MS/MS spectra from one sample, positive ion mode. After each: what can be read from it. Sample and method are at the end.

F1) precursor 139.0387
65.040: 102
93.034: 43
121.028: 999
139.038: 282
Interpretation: [M+H]+ of C7H6O3; best candidate, uncertain: Salicylic acid, O=C(O)c1ccccc1O. Estimated probability 0.56. Retention time: 28.7 min.
Ranked candidates for C7H6O3 [M+H]+: Salicylic acid, O=C(O)c1ccccc1O 0.56; 4-oxocyclohexa-1,5-diene-1-carboxylic acid, O=C1C=CC(C(=O)O)=CC1 0.04; other 0.40
Fragment ions: 93.034: C6H5O+ (CH2O2 lost); 121.028: C7H5O2+ (H2O lost); 139.038: precursor

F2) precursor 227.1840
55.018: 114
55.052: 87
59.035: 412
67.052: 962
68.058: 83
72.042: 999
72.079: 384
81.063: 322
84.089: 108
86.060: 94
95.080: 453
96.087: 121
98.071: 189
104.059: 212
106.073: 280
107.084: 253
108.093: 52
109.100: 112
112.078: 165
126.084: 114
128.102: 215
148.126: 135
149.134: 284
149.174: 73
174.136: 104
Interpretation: Tentative composition C13H24NO2+. The selected precursor is its M+1 isotope peak. Retention time: 29.3 min.

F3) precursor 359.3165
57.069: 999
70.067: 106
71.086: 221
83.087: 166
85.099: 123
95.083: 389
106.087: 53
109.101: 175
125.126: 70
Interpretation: Likely the lipid MG 18:0 (C21H42O4, [M+H]+). A better scan would help confirm this. Estimated probability 0.89. Retention time: 29.5 min.
Fragment ions: 57.069: C4H9+; 71.086: C5H11+; 109.101: C8H13+

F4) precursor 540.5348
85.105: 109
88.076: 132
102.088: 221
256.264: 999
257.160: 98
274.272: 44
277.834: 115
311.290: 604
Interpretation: C34H70NO3+; most likely C34H69NO3 as [M+H]+. No structure assigned. Likely class: Fatty Acyls. A better scan would help confirm this. Estimated probability 0.72. Retention time: 30.4 min.
Ranked candidates for C34H69NO3 [M+H]+: 2-[dodecyl(2-hydroxyethyl)amino]ethyl octadecanoate, CCCCCCCCCCCCCCCCCC(=O)OCCN(CCO)CCCCCCCCCCCC 0.35; other 0.65
Fragment ions: 88.076: C4H10NO+; 256.264: C16H34NO+; 274.272: C16H36NO2+

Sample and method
Source: Vibrio cholerae
Instrument: 6530A Q-TOF LC/MS
Preparation in this study: Cells washed with PBS, extracted with methanol:acetonitrile:ethyl acetate (1:1:1) by sonication, resuspended in water:acetonitrile 80:20. Nano-LC C18 with Q-TOF 6530 in positive mode, data-dependent MS2.
Medium: Lysogeny Broth
Strain: O1 El Tor A1552 smooth variant
Dataset: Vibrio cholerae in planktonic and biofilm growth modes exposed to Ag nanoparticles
